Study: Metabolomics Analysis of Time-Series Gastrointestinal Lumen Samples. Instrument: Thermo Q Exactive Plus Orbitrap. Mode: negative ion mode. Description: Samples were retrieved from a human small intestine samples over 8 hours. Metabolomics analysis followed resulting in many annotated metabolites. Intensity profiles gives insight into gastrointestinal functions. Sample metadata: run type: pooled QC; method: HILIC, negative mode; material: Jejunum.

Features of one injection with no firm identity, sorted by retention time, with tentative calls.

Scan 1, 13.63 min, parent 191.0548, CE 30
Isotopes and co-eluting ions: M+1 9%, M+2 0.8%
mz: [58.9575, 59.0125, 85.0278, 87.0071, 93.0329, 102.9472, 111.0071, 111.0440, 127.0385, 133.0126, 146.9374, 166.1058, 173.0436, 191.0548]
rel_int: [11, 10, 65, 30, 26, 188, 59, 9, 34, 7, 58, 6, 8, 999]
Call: Ion formula C7H11O6-; adduct and structure open.

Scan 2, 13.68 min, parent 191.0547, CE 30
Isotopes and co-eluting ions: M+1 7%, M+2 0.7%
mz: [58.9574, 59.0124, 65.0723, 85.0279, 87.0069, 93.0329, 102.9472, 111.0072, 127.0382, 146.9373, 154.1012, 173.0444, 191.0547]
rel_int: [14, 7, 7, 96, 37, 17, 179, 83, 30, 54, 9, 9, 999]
ion: [null, "C2H3O2-", null, "C4H5O2-", "C3H3O3-", "C6H5O-", null, "C5H3O3-", "C6H7O3-", null, null, "C7H9O5-", "C7H11O6- (precursor)"]
Call: Ion formula C7H11O6-; adduct and structure open. Likely class: Organooxygen compounds. Confidence 1.00.

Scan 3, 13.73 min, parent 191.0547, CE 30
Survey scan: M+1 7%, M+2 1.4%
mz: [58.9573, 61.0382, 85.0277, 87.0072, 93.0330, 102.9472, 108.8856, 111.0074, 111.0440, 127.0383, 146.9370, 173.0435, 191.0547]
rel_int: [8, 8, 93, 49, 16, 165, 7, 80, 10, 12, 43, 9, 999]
ion: [null, null, "C4H5O2-", "C3H3O3-", "C6H5O-", null, null, "C5H3O3-", "C6H7O2-", "C6H7O3-", null, "C7H9O5-", "C7H11O6- (precursor)"]
Call: Ion formula C7H11O6-; adduct and structure open. Likely class: Organooxygen compounds. Confidence 1.00.

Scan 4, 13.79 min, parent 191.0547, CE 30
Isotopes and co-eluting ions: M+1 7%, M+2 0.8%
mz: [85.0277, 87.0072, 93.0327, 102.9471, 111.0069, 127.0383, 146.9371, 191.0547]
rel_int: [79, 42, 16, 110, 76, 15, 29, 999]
ion: ["C4H5O2-", "C3H3O3-", "C6H5O-", null, "C5H3O3-", "C6H7O3-", null, "C7H11O6- (precursor)"]
Call: Ion formula C7H11O6-; adduct and structure open. Likely class: Organooxygen compounds. Confidence 1.00.

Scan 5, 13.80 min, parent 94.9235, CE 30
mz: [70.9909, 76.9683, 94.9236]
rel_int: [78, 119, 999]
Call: Likely inorganic or metal-containing ion. This scan alone may not settle the call. Confidence 0.69.

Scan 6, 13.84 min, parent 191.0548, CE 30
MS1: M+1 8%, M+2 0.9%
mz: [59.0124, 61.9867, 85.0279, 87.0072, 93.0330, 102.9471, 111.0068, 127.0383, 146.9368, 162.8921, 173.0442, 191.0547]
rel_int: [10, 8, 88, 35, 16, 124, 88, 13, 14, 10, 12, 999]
ion: ["C2H3O2-", null, "C4H5O2-", "C3H3O3-", "C6H5O-", null, "C5H3O3-", "C6H7O3-", null, null, "C7H9O5-", "C7H11O6- (precursor)"]
Call: Ion formula C7H11O6-; adduct and structure open. Likely class: Organooxygen compounds. Confidence 1.00.

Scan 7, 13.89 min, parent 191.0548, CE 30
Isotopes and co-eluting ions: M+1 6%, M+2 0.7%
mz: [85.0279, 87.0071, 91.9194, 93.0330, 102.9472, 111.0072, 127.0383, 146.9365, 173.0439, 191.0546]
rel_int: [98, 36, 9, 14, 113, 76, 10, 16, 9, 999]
ion: ["C4H5O2-", "C3H3O3-", null, "C6H5O-", null, "C5H3O3-", "C6H7O3-", null, "C7H9O5-", "C7H11O6- (precursor)"]
Call: Ion formula C7H11O6-; adduct and structure open. Likely class: Organooxygen compounds. Confidence 1.00.

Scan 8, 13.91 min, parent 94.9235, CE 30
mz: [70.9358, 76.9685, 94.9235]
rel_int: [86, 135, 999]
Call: Likely inorganic or metal-containing ion. This scan alone may not settle the call. Confidence 0.77.

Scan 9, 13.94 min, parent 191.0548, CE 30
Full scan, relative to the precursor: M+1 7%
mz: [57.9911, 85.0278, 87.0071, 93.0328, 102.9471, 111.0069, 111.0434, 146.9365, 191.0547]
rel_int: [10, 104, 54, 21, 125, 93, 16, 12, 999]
ion: [null, "C4H5O2-", "C3H3O3-", "C6H5O-", null, "C5H3O3-", "C6H7O2-", null, "C7H11O6- (precursor)"]
Call: Ion formula C7H11O6-; adduct and structure open. Likely class: Organooxygen compounds. Confidence 1.00.

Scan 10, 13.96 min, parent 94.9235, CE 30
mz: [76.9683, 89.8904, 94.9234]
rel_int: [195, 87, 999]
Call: Likely inorganic or metal-containing ion. This scan alone may not settle the call. Confidence 0.78.

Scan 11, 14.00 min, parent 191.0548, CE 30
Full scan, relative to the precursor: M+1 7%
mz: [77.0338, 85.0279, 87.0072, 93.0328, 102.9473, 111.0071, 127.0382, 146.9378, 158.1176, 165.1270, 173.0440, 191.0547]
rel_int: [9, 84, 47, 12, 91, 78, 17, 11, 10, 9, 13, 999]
ion: [null, "C4H5O2-", "C3H3O3-", "C6H5O-", null, "C5H3O3-", "C6H7O3-", null, null, null, "C7H9O5-", "C7H11O6- (precursor)"]
Call: Ion formula C7H11O6-; adduct and structure open. Likely class: Organooxygen compounds. Confidence 1.00.

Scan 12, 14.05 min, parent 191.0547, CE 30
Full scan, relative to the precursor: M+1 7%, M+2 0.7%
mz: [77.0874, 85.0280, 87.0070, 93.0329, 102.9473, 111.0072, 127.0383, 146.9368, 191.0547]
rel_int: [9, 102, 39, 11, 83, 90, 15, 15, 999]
ion: [null, "C4H5O2-", "C3H3O3-", "C6H5O-", null, "C5H3O3-", "C6H7O3-", null, "C7H11O6- (precursor)"]
Call: [M-H]- of C7H12O6; best candidate, uncertain: Quinic acid, O=C(O)C1(O)CC(O)C(O)C(O)C1. Likely class: Organooxygen compounds. Confidence 0.54.
Possible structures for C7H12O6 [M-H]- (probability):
- Quinic acid, O=C(O)C1(O)CC(O)C(O)C(O)C1 (54%)
- 2,4,5-trihydroxy-6-methyloxane-2-carboxylic acid, CC1OC(O)(C(=O)O)CC(O)C1O (5%)
- none of these (41%)

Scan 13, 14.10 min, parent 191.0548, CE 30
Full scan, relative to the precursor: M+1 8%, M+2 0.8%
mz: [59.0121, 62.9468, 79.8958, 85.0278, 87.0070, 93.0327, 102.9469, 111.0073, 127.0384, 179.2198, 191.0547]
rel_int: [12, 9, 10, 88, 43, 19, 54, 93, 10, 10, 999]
ion: ["C2H3O2- acetate or sugar cross-ring ion", null, null, "C4H5O2-", "C3H3O3-", "C6H5O-", null, "C5H3O3-", "C6H7O3-", null, "C7H11O6- (precursor)"]
Call: Likely Quinic acid, O=C(O)C1(O)CC(O)C(O)C(O)C1 (C7H12O6, [M-H]-). Likely class: Organooxygen compounds. Confidence 0.85.
Possible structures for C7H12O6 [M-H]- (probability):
- Quinic acid, O=C(O)C1(O)CC(O)C(O)C(O)C1 (85%)
- none of these (15%)

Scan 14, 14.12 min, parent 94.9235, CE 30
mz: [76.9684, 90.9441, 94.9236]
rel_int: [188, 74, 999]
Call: Likely inorganic or metal-containing ion. This scan alone may not settle the call. Confidence 0.73.

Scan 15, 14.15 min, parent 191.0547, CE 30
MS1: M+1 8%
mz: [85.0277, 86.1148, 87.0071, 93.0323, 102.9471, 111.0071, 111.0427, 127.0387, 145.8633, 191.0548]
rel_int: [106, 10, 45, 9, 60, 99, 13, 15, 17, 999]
ion: ["C4H5O2-", null, "C3H3O3-", null, null, "C5H3O3-", null, "C6H7O3-", null, "C7H11O6- (precursor)"]
Call: [M-H]- of C7H12O6; best candidate, uncertain: Quinic acid, O=C(O)C1(O)CC(O)C(O)C(O)C1. Likely class: Organooxygen compounds. Confidence 0.54.
Possible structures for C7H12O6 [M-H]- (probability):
- Quinic acid, O=C(O)C1(O)CC(O)C(O)C(O)C1 (54%)
- 2,4,5-trihydroxy-6-methyloxane-2-carboxylic acid, CC1OC(O)(C(=O)O)CC(O)C1O (5%)
- none of these (41%)

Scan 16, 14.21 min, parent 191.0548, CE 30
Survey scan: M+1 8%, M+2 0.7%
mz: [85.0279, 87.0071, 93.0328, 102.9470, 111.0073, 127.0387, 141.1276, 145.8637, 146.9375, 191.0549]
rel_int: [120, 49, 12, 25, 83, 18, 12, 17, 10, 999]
ion: ["C4H5O2-", "C3H3O3-", "C6H5O-", null, "C5H3O3-", "C6H7O3-", null, null, null, "C7H11O6- (precursor)"]
Call: [M-H]- of C7H12O6; best candidate, uncertain: Quinic acid, O=C(O)C1(O)CC(O)C(O)C(O)C1. Likely class: Organooxygen compounds. Confidence 0.54.
Possible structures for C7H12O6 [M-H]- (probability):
- Quinic acid, O=C(O)C1(O)CC(O)C(O)C(O)C1 (54%)
- 2,4,5-trihydroxy-6-methyloxane-2-carboxylic acid, CC1OC(O)(C(=O)O)CC(O)C1O (5%)
- none of these (41%)

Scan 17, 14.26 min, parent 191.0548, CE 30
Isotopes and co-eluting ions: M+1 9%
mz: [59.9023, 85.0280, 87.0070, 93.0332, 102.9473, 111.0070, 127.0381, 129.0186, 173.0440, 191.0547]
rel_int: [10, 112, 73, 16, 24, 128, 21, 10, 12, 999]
ion: [null, "C4H5O2-", "C3H3O3-", "C6H5O-", null, "C5H3O3-", "C6H7O3-", "C5H5O4-", "C7H9O5-", "C7H11O6- (precursor)"]
Call: [M-H]- of C7H12O6; best candidate, uncertain: Quinic acid, O=C(O)C1(O)CC(O)C(O)C(O)C1. Likely class: Organooxygen compounds. Confidence 0.54.
Possible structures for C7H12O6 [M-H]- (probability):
- Quinic acid, O=C(O)C1(O)CC(O)C(O)C(O)C1 (54%)
- 2,4,5-trihydroxy-6-methyloxane-2-carboxylic acid, CC1OC(O)(C(=O)O)CC(O)C1O (5%)
- none of these (41%)

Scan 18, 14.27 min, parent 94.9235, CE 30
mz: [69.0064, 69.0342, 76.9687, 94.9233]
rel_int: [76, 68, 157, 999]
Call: Likely inorganic or metal-containing ion. This scan alone may not settle the call. Confidence 0.75.

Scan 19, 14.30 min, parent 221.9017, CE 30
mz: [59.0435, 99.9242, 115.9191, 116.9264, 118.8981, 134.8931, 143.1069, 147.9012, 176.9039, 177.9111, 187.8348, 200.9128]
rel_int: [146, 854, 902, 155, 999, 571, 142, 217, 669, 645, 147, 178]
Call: Likely inorganic or metal-containing ion. Confidence 0.80.

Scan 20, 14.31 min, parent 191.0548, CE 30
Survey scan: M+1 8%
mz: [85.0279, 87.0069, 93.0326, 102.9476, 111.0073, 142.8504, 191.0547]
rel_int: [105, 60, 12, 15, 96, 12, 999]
ion: ["C4H5O2-", "C3H3O3-", "C6H5O-", null, "C5H3O3-", null, "C7H11O6- (precursor)"]
Call: Likely Quinic acid, O=C(O)C1(O)CC(O)C(O)C(O)C1 or a close isomer (C7H12O6, [M-H]-). Likely class: Organooxygen compounds. Confidence 0.84.
Possible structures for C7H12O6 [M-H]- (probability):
- Quinic acid, O=C(O)C1(O)CC(O)C(O)C(O)C1 (39%)
- none of these (61%)

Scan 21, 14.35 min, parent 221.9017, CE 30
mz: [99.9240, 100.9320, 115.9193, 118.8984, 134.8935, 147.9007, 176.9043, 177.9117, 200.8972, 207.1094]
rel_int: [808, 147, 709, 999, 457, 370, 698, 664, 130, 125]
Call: Likely inorganic or metal-containing ion. Confidence 0.80.

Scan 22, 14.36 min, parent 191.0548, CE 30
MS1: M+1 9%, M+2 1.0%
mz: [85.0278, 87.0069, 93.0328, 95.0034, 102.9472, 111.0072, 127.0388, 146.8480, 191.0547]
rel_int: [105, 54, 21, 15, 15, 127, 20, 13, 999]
ion: ["C4H5O2-", "C3H3O3-", "C6H5O-", null, null, "C5H3O3-", "C6H7O3-", null, "C7H11O6- (precursor)"]
Call: Likely Quinic acid, O=C(O)C1(O)CC(O)C(O)C(O)C1 or a close isomer (C7H12O6, [M-H]-). Likely class: Organooxygen compounds. Confidence 0.85.
Possible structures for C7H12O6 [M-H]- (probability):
- Quinic acid, O=C(O)C1(O)CC(O)C(O)C(O)C1 (40%)
- none of these (60%)

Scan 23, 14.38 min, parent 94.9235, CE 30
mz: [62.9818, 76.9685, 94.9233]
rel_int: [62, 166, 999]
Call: Likely inorganic or metal-containing ion. This scan alone may not settle the call. Confidence 0.72.

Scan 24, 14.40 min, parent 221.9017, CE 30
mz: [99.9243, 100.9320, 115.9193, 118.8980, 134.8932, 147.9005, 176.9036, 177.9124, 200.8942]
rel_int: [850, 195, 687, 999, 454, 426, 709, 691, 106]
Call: Likely inorganic or metal-containing ion. Confidence 0.80.

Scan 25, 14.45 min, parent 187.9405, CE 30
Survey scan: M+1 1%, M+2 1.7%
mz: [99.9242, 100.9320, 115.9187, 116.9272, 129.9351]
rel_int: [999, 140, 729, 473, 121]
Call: Likely inorganic or metal-containing ion. Confidence 0.80.

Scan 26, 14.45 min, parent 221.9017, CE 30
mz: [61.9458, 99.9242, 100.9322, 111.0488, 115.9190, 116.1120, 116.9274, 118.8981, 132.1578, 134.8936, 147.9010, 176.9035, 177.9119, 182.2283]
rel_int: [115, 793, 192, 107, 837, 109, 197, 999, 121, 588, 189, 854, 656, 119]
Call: Likely inorganic or metal-containing ion. Confidence 0.80.

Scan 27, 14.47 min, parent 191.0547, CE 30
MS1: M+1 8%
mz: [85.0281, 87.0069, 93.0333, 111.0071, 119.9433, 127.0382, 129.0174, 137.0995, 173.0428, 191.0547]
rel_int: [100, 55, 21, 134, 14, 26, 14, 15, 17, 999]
ion: ["C4H5O2-", "C3H3O3-", "C6H5O-", "C5H3O3-", null, "C6H7O3-", "C5H5O4-", null, "C7H9O5-", "C7H11O6- (precursor)"]
Call: Likely Quinic acid, O=C(O)C1(O)CC(O)C(O)C(O)C1 or a close isomer (C7H12O6, [M-H]-). Likely class: Organooxygen compounds. Confidence 0.85.
Possible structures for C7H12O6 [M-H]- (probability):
- Quinic acid, O=C(O)C1(O)CC(O)C(O)C(O)C1 (40%)
- none of these (60%)

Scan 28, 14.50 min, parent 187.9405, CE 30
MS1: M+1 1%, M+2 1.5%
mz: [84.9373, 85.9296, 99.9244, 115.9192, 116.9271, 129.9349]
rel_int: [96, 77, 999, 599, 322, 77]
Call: Likely inorganic or metal-containing ion. Confidence 0.80.

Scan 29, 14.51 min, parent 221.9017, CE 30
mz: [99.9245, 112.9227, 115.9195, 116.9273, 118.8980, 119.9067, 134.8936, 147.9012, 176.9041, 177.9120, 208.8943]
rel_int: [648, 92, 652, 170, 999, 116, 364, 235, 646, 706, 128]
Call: Likely inorganic or metal-containing ion. Confidence 0.80.
